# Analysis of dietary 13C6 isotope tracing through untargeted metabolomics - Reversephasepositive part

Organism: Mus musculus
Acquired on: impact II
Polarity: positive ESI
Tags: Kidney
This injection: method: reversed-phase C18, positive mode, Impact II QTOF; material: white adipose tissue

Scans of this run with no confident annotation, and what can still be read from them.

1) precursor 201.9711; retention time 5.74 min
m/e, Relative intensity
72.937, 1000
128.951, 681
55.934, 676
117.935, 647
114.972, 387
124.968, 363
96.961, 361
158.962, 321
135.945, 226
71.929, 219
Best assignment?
Reads as inorganic or metal-containing ion.

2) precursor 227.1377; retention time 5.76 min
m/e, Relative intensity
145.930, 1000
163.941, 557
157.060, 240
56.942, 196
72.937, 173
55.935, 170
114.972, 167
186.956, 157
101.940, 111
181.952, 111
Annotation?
C11H19N2O3+; most likely C11H18N2O3 as [M+H]+. No structure assigned. Much of the strong signal is not assigned to this ion.

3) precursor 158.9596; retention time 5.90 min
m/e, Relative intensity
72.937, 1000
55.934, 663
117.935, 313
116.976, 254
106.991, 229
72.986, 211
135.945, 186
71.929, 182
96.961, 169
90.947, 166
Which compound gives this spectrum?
Reads as inorganic or metal-containing ion.

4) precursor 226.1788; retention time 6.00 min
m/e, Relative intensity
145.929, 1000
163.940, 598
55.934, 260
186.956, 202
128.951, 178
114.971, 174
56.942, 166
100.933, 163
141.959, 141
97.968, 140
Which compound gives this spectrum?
Reads as inorganic or metal-containing ion.

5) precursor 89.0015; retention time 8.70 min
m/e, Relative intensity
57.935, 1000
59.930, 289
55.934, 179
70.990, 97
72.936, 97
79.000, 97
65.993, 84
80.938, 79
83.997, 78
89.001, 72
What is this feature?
Reads as inorganic or metal-containing ion.

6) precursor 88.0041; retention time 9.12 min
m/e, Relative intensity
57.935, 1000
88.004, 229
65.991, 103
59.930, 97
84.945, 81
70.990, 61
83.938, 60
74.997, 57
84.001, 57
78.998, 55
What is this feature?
Reads as inorganic or metal-containing ion.

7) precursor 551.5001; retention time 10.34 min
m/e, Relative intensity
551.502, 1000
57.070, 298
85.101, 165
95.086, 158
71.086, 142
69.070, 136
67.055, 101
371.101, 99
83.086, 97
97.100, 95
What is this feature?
Best ion formula, uncertain: C35H67O4+.
Peak assignments: 57.070 = C4H9+ | 67.055 = C5H7+ | 69.070 = C5H9+ | 71.086 = C5H11+ | 83.086 = C6H11+ | 85.101 = C6H13+ | 95.086 = C7H11+ | 97.100 = C7H13+ | 551.502 = C35H67O4+ precursor

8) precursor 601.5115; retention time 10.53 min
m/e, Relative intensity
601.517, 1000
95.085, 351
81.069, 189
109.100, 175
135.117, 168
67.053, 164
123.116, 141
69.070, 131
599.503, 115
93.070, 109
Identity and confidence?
C39H69O4+; most likely C39H70O5 as [M+H-H2O]+. No structure assigned. Class: Glycerolipids.
Peak assignments: 67.053 = C5H7+ | 69.070 = C5H9+ | 81.069 = C6H9+ | 93.070 = C7H9+ | 95.085 = C7H11+ | 109.100 = C8H13+ | 123.116 = C9H15+ | 135.117 = C10H15+ | 601.517 = C39H69O4+ precursor

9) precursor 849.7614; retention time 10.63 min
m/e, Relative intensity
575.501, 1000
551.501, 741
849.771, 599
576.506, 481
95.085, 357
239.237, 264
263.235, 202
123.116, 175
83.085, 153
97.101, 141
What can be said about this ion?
Best ion formula, uncertain: C53H102NO6+.

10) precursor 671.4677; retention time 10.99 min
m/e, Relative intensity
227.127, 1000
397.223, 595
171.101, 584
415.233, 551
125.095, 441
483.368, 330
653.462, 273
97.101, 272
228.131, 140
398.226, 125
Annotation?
Best ion formula, uncertain: C37H67O10+.
Peak assignments: 97.101 = C7H13+ | 125.095 = C8H13O+ | 171.101 = C9H15O3+ | 227.127 = C12H19O4+ | 397.223 = C21H33O7+ | 415.233 = C21H35O8+ | 483.368 = C28H51O6+ loss of C9H16O4 | 653.462 = C37H65O9+ loss of H2O

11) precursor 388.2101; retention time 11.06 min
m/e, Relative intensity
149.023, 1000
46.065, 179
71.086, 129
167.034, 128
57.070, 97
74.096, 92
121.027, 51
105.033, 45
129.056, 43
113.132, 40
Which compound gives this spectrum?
Best ion formula, uncertain: C22H30NO5+.
Peak assignments: 46.065 = C2H8N+ | 57.070 = C4H9+ | 71.086 = C5H11+ | 74.096 = C4H12N+ | 105.033 = C7H5O+ | 113.132 = C8H17+ | 121.027 = C7H5O2+ | 149.023 = C8H5O3+ | 167.034 = C8H7O4+

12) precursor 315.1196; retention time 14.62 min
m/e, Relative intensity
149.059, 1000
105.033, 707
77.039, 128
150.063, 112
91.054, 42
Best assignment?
Likely Diethylene glycol dibenzoate, O=C(OCCOCCOC(=O)c1ccccc1)c1ccccc1 or a close isomer (C18H18O5, [M+H]+).
Peak assignments: 77.039 = C6H5+ | 91.054 = C7H7+ | 105.033 = C7H5O+ | 149.059 = C9H9O2+ loss of C9H10O3
Possible structures for C18H18O5 [M+H]+ (probability): Diethylene glycol dibenzoate, O=C(OCCOCCOC(=O)c1ccccc1)c1ccccc1: 42% | none of these: 58%

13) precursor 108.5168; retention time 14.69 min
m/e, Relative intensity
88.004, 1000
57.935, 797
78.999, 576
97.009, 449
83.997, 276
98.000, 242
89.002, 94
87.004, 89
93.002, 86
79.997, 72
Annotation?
Reads as inorganic or metal-containing ion. A better scan would help confirm this.

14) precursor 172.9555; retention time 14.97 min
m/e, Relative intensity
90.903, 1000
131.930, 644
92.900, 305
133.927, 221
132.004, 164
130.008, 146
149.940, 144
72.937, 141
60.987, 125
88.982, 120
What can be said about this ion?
Reads as inorganic or metal-containing ion.

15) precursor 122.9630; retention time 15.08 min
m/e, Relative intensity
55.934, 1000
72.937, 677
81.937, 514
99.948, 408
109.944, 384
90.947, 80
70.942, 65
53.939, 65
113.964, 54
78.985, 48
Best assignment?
Reads as inorganic or metal-containing ion.

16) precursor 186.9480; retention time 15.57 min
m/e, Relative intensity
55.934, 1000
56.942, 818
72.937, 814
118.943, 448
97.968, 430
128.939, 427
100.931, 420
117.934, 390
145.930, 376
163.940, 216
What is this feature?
Reads as inorganic or metal-containing ion.

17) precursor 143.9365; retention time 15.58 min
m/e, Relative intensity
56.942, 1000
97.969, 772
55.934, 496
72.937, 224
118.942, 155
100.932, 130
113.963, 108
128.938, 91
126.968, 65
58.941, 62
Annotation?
Reads as inorganic or metal-containing ion.

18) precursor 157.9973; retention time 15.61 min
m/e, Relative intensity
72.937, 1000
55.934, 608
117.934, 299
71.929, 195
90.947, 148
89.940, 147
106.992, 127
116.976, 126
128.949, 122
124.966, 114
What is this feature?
Reads as inorganic or metal-containing ion.

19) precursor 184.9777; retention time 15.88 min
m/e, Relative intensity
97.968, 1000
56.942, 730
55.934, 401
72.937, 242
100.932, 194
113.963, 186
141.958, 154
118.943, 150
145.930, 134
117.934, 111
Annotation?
Reads as inorganic or metal-containing ion.

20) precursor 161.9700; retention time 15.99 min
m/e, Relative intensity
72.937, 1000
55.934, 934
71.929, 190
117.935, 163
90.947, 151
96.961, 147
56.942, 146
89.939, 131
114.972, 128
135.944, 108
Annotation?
Reads as inorganic or metal-containing ion.

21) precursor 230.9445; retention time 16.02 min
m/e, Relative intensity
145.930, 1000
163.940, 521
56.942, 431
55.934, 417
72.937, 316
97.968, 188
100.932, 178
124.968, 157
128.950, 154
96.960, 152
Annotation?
Reads as inorganic or metal-containing ion.

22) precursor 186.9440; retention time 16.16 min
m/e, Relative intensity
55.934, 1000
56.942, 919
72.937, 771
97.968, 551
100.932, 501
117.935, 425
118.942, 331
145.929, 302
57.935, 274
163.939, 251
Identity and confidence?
Reads as inorganic or metal-containing ion.

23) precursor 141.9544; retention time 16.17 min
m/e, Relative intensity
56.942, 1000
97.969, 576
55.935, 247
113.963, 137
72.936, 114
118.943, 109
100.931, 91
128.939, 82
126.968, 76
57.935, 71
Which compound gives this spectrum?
Reads as inorganic or metal-containing ion.

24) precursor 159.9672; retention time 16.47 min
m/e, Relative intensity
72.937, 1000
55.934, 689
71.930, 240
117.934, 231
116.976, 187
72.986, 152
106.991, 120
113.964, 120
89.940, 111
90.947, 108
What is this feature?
Reads as inorganic or metal-containing ion.

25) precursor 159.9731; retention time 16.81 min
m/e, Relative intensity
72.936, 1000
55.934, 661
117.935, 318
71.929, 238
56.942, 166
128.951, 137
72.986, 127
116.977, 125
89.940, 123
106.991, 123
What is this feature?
Reads as inorganic or metal-containing ion.

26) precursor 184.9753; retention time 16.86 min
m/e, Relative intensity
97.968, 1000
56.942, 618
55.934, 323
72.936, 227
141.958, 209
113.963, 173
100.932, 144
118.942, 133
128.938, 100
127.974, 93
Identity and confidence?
Reads as inorganic or metal-containing ion.

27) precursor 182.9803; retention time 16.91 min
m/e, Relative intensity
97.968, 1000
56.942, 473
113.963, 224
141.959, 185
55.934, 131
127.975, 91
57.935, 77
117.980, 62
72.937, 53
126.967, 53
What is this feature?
Reads as inorganic or metal-containing ion.

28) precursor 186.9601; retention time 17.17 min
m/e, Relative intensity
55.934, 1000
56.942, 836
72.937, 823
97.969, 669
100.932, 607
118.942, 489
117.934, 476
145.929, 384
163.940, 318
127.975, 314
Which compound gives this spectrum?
Reads as inorganic or metal-containing ion.

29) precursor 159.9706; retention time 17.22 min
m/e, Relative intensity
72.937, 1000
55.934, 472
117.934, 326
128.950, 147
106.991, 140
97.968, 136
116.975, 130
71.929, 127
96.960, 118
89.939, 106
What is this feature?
Reads as inorganic or metal-containing ion.

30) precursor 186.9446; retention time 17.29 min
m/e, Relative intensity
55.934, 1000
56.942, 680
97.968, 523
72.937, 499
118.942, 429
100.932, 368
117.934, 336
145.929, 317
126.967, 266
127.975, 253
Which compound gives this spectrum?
Reads as inorganic or metal-containing ion.

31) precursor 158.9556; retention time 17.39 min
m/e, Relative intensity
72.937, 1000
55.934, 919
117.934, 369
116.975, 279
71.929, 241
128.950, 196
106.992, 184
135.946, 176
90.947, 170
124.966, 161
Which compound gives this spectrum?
Reads as inorganic or metal-containing ion.

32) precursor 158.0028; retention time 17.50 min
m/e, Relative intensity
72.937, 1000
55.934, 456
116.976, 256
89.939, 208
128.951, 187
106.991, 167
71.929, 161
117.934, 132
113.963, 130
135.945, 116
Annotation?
Reads as inorganic or metal-containing ion.
